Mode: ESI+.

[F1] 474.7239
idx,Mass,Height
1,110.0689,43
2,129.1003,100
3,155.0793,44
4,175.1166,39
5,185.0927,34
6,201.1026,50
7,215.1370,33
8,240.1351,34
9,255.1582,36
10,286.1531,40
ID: No annotation. Eluted at 2.8 min.

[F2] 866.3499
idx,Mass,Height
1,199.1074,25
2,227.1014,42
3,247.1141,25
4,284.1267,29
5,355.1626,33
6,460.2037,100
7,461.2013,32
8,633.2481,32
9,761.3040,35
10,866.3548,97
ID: Tentative composition C36H52N9O16+. Estimated probability 0.68. Eluted at 2.8 min.
Ranked candidates for C36H51N9O16 [M+H]+: CC(NC(=O)CNC(=O)C(CCC(=O)O)NC(=O)C1CCCN1C(=O)C(CC(=O)O)NC(=O)CNC(=O)C(C)NC(=O)C(N)Cc1ccc(O)cc1)C(=O)NC(CO)C(=O)O (in silico) (0.12) | something else (0.88)

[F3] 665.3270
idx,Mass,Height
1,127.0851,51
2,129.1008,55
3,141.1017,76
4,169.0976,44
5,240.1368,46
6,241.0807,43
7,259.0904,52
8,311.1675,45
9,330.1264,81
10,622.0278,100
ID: No annotation. Eluted at 2.8 min.

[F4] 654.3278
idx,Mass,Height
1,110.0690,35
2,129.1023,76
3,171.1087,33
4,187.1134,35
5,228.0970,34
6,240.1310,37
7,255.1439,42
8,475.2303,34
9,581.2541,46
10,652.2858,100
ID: Low-mass fragments fit 129.1023 C6H13N2O+. Eluted at 2.9 min.

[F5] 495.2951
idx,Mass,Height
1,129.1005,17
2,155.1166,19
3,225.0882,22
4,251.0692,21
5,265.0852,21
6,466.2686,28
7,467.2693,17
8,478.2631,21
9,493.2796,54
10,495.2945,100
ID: C28H39N4O4+; most likely C28H38N4O4 as [M+H]+. No structure assigned. This scan alone may not settle the call. Estimated probability 0.85. Eluted at 3.0 min.
Ranked candidates for C28H38N4O4 [M+H]+: O=C1CC2NCCCNCCCCN(CCCN1)C(=O)CCc1ccc(O)c(c1)Oc1ccc2cc1 (in silico) (0.11) | O=C1CC2NCCCNCCCCN(CCCN1)C(=O)C(Cc1ccc(O)cc1)c1cc2ccc1O (in silico) (0.03) | something else (0.86)

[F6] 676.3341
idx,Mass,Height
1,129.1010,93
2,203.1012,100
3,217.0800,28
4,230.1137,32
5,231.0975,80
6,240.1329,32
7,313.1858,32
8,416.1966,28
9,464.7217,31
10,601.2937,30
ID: Not annotated. Eluted at 3.0 min.

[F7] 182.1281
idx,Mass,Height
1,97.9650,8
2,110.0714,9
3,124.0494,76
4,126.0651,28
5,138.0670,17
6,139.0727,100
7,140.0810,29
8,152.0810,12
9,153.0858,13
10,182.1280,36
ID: Tentative composition C9H16N3O+. This spectrum alone may not be enough to confirm it. Estimated probability 0.83. Eluted at 3.1 min.

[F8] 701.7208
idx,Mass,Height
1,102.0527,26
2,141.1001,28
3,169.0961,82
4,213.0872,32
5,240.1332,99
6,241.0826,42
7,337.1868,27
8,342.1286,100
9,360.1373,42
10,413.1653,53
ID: No annotation. Eluted at 3.1 min.

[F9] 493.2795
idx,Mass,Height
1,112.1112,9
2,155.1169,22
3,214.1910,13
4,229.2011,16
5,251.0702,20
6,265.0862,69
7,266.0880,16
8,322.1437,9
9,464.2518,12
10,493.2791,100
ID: [M+H]+ of C28H36N4O4; a weak lead is O=C1CC2NCCCNCCCCN(CCCN1)C(=O)C1c3c(cccc32)OC1c1ccc(O)cc1 or something close to it. Estimated probability 0.51. Eluted at 3.2 min.
Ranked candidates for C28H36N4O4 [M+H]+: O=C1C2c3cc(ccc3OC2c2ccc(O)cc2)C2CC(O)=NCCCN1CCCCNCCCN2 (0.27) | O=C1CC2NCCCNCCCCN(CCCN1)C(=O)C=Cc1ccc(O)c(c1)Oc1ccc2cc1 (0.15) | O=C1CC2NCCCNCCCCN(CCCN1)C(=O)C1c3c(cccc32)OC1c1ccc(O)cc1 (0.14) | something else (0.44)

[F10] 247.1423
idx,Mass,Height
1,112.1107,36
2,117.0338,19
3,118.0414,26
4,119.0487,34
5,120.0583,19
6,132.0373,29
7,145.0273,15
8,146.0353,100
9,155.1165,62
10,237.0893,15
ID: Candidate ion formulas, none certain: C14H19N2O2+ 0.20. Low-mass fragments fit 112.1107 C7H14N+. Eluted at 3.2 min.

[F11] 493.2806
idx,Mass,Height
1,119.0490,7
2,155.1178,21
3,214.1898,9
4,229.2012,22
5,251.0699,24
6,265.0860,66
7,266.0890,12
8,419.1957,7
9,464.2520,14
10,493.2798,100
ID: [M+H]+ of C28H36N4O4; a weak lead is O=C1C2c3cc(ccc3OC2c2ccc(O)cc2)C2CC(O)=NCCCN1CCCCNCCCN2 or something close to it. Estimated probability 0.51. Eluted at 3.2 min.
Ranked candidates for C28H36N4O4 [M+H]+: O=C1C2c3cc(ccc3OC2c2ccc(O)cc2)C2CC(O)=NCCCN1CCCCNCCCN2 (0.35) | O=C1CC2NCCCNCCCCN(CCCN1)C(=O)C=Cc1ccc(O)c(c1)Oc1ccc2cc1 (0.12) | O=C1CC2NCCCNCCCCN(CCCN1)C(=O)C1c3c(cccc32)OC1c1ccc(O)cc1 (0.11) | O=C1CC2NCCCCNCCCN(CCCN1)C(=O)C1c3cc2ccc3OC1c1ccc(O)cc1 (0.06) | something else (0.36)

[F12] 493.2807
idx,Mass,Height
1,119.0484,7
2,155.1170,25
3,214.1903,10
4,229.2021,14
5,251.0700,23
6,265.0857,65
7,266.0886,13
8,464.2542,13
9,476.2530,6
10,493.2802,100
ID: [M+H]+ of C28H36N4O4; a weak lead is O=C1C2c3cc(ccc3OC2c2ccc(O)cc2)C2CC(O)=NCCCN1CCCCNCCCN2 or something close to it. Estimated probability 0.51. Eluted at 3.3 min.
Ranked candidates for C28H36N4O4 [M+H]+: O=C1C2c3cc(ccc3OC2c2ccc(O)cc2)C2CC(O)=NCCCN1CCCCNCCCN2 (0.35) | O=C1CC2NCCCNCCCCN(CCCN1)C(=O)C=Cc1ccc(O)c(c1)Oc1ccc2cc1 (0.12) | O=C1CC2NCCCNCCCCN(CCCN1)C(=O)C1c3c(cccc32)OC1c1ccc(O)cc1 (0.11) | O=C1CC2NCCCCNCCCN(CCCN1)C(=O)C1c3cc2ccc3OC1c1ccc(O)cc1 (0.06) | something else (0.36)

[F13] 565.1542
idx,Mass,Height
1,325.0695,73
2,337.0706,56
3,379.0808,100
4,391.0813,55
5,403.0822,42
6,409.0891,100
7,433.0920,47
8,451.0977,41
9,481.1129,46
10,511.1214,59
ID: Losses from the precursor: 3 H2O to 511.1214. Eluted at 3.3 min.

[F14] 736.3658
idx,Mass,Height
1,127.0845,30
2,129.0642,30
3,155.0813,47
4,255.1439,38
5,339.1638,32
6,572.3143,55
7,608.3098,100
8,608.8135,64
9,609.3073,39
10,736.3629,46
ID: No confident match or formula. Eluted at 3.3 min.

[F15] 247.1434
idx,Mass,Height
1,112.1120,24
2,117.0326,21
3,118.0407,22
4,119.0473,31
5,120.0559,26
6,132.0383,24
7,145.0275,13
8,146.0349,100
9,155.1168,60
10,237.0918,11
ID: Low-mass fragments fit 112.1120 C7H14N+. Eluted at 3.3 min.

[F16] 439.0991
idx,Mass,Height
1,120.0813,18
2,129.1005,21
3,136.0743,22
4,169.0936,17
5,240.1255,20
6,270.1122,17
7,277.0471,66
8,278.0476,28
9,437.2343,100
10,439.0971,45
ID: Losses from the precursor: C6H10O5 to 277.0471. Eluted at 3.3 min.

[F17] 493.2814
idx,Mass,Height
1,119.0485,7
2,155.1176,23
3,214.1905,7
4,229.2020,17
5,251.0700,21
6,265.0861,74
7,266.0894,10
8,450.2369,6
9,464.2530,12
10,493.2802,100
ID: [M+H]+ of C28H36N4O4; a weak lead is O=C1C2c3cc(ccc3OC2c2ccc(O)cc2)C2CC(O)=NCCCN1CCCCNCCCN2 or something close to it. Estimated probability 0.51. Eluted at 3.4 min.
Ranked candidates for C28H36N4O4 [M+H]+: O=C1C2c3cc(ccc3OC2c2ccc(O)cc2)C2CC(O)=NCCCN1CCCCNCCCN2 (0.35) | O=C1CC2NCCCNCCCCN(CCCN1)C(=O)C=Cc1ccc(O)c(c1)Oc1ccc2cc1 (0.12) | O=C1CC2NCCCNCCCCN(CCCN1)C(=O)C1c3c(cccc32)OC1c1ccc(O)cc1 (0.11) | O=C1CC2NCCCCNCCCN(CCCN1)C(=O)C1c3cc2ccc3OC1c1ccc(O)cc1 (0.06) | something else (0.36)

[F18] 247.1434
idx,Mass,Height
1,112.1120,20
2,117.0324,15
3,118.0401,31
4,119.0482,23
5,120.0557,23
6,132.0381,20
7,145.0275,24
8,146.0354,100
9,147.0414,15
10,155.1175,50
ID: Candidate ion formulas, none certain: C14H19N2O2+ 0.81. Low-mass fragments fit 155.1175 C8H15N2O+, 112.1120 C7H14N+. Eluted at 3.4 min.

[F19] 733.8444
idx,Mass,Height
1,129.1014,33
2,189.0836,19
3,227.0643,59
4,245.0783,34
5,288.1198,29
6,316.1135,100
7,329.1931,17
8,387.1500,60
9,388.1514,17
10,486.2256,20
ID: Unassigned. Eluted at 3.4 min.

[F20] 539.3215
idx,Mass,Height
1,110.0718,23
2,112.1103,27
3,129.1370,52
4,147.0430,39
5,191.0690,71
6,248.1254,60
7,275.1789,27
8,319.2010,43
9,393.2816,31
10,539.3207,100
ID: C30H43N4O5+; most likely C30H42N4O5 as [M+H]+. No structure assigned. This scan alone may not settle the call. Estimated probability 0.91. Eluted at 3.4 min.
Ranked candidates for C30H42N4O5 [M+H]+: COc1ccc(C=CC(=O)N2CCCCNCCCNC(c3ccc(O)cc3)CC(=O)NCCC2)cc1OC (in silico) (0.12) | something else (0.88)

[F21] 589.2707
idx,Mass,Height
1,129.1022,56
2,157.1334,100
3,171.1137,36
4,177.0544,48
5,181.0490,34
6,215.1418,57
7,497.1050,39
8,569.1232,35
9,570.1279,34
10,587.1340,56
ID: Low-mass fragments fit 157.1334 C8H17N2O+, 129.1022 C6H13N2O+. Eluted at 3.4 min.

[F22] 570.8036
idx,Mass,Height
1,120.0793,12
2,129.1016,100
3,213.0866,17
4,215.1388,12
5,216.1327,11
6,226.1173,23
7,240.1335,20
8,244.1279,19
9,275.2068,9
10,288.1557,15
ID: Unassigned. Eluted at 3.6 min.

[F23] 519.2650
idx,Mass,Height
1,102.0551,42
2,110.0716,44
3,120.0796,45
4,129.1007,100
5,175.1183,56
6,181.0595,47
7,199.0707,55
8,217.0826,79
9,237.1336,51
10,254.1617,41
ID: Low-mass fragments fit 120.0796 C8H10N+, 102.0551 C4H8NO2+. Eluted at 3.6 min.

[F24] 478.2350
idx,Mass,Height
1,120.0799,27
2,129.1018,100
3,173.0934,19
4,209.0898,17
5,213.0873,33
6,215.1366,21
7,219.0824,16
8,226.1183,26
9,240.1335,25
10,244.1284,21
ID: Low-mass fragments fit 120.0799 C8H10N+. Eluted at 3.7 min.

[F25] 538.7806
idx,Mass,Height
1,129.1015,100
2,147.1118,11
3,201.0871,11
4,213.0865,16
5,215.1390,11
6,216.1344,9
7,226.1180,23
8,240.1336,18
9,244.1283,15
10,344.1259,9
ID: Low-mass fragments fit 147.1118 C6H15N2O2+. Eluted at 3.8 min.

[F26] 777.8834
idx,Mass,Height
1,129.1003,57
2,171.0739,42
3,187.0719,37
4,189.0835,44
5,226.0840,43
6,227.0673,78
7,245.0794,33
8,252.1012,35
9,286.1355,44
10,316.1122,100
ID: Unknown. Eluted at 3.8 min.

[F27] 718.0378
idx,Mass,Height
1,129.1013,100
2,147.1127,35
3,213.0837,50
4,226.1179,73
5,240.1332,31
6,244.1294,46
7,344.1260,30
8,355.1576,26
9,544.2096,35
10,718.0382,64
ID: Unknown. Eluted at 3.8 min.

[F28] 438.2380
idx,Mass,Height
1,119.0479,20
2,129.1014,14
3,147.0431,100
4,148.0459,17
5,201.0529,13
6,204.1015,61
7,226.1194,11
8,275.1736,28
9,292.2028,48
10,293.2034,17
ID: [M+H]+ of C25H31N3O4; best candidate, uncertain: Dicoumaroyl Spermidine, O=C(C=Cc1ccc(O)cc1)NCCCCNCCCNC(=O)C=Cc1ccc(O)cc1. Estimated probability 0.55. Eluted at 3.8 min.
Ranked candidates for C25H31N3O4 [M+H]+: Dicoumaroyl Spermidine, O=C(C=Cc1ccc(O)cc1)NCCCCNCCCNC(=O)C=Cc1ccc(O)cc1 (0.55) | O=C1CC(c2ccc(O)cc2)NCCCN(C(=O)C=Cc2ccc(O)cc2)CCCCN1 (0.14) | something else (0.31)

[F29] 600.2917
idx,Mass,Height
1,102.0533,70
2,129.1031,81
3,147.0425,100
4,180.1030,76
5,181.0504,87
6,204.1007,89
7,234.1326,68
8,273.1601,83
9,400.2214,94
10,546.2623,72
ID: C31H42N3O9+; most likely C31H41N3O9 as [M+H]+. No structure assigned. This scan alone may not settle the call. Estimated probability 0.86. Eluted at 3.8 min.
Ranked candidates for C31H41N3O9 [M+H]+: O=C(C=Cc1ccc(O)cc1)NCCCN(CCCCNCC(=O)C(O)C(O)C(O)CO)C(=O)C=Cc1ccc(O)cc1 (in silico) (0.12) | something else (0.88)

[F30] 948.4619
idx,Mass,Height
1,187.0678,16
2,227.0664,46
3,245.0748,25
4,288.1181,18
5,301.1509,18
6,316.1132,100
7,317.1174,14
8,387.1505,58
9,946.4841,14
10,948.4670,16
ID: Unknown. Eluted at 3.9 min.

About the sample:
Acquired on: maXis
Preparation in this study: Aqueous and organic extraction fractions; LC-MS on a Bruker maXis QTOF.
Run type: pooled QC
Project: Mouse dataset
